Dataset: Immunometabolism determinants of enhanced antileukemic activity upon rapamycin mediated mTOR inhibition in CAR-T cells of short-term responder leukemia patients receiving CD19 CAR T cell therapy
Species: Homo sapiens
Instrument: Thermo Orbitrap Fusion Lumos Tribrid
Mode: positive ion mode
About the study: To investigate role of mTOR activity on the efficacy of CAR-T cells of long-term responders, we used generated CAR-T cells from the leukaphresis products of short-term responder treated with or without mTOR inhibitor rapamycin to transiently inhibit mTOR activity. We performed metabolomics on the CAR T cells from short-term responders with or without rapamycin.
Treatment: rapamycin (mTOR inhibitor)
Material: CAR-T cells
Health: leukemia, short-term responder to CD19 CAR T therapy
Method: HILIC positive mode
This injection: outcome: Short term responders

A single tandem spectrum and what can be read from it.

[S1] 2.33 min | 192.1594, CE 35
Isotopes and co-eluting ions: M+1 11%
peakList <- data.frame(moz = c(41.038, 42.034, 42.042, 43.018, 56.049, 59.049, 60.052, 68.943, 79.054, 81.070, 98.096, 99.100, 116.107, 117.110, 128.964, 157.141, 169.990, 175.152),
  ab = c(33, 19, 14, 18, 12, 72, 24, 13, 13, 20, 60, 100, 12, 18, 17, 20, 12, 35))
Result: The ion is C9H22NO3+. Some main peaks are unassigned, so the spectrum may be mixed.
